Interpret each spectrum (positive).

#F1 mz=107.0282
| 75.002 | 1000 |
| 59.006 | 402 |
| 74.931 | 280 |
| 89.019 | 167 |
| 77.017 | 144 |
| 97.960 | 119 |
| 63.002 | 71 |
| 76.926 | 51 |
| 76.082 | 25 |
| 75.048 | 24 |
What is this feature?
Mass differences fit H2O to 89.019, CH2O to 77.017, CH4O to 75.002. It comes off at 314 s.

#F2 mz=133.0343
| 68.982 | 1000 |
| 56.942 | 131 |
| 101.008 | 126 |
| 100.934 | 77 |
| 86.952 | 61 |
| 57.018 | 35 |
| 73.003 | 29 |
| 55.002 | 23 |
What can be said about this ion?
Probably not a sample metabolite as such: magnesium adduct ion, MgC3H9O4+. Confidence 0.74. It comes off at 314 s.

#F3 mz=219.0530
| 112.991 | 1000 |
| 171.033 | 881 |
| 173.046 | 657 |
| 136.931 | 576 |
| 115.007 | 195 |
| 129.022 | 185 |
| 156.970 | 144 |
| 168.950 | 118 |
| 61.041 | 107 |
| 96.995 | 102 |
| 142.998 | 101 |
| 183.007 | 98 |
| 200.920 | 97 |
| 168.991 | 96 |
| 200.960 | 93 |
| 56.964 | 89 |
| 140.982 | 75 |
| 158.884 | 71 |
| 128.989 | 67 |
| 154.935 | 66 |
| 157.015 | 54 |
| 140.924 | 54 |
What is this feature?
Probably not a sample metabolite as such: calcium adduct ion, CaC7H15O5+. Confidence 0.93. It comes off at 317 s.

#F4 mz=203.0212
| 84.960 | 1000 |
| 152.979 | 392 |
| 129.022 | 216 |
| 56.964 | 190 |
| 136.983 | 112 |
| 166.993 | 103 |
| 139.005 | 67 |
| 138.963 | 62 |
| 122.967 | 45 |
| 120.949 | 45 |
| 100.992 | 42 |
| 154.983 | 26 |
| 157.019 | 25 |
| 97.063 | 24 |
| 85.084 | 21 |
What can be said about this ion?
Likely inorganic or metal-containing ion. Confidence 0.80. It comes off at 318 s.

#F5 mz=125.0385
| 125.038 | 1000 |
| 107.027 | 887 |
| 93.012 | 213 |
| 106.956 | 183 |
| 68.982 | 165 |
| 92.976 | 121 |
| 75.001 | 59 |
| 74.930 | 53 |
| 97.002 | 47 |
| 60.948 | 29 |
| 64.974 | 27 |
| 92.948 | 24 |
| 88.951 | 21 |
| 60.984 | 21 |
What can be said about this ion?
Probably not a sample metabolite as such: aluminium adduct ion, AlC2H10O4+. Confidence 0.56. It comes off at 323 s.

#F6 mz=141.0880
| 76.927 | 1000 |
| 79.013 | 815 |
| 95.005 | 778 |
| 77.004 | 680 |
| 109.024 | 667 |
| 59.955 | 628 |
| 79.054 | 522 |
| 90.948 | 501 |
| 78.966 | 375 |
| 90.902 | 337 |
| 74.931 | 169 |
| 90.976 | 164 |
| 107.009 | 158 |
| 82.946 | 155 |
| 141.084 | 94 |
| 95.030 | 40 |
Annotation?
Tentative composition C6H14NaO2+. Much of the strong signal is not assigned to this ion. It comes off at 324 s.

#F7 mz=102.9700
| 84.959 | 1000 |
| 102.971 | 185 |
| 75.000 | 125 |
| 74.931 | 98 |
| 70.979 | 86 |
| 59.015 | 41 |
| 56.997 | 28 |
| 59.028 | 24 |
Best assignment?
Likely inorganic or metal-containing ion. Confidence 0.80. It comes off at 325 s.

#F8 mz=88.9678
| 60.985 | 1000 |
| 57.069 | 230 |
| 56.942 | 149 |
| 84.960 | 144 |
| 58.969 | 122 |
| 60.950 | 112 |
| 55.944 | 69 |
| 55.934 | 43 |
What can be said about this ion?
Likely inorganic or metal-containing ion. Confidence 0.80. It comes off at 329 s.

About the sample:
Sample origin: Mus musculus
Acquired on: 6545 Q-TOF LC/MS
Preparation in this study: BALF extracted with chloroform-methanol-water (1:3:1); LC-MS/MS on Agilent 6545 Q-TOF, Poroshell 120 SB-C18 column (2.1x100 mm, 2.7 um), positive mode.
Sample metadata: extract: chloroform-methanol-water (1:3:1); treatment: LPS ARDS plus IL4 engineered EVs; latitude and longitude as deposited: 40.00 N, 83.02 W; material: bronchoalveolar lavage fluid; health: ARDS model
Data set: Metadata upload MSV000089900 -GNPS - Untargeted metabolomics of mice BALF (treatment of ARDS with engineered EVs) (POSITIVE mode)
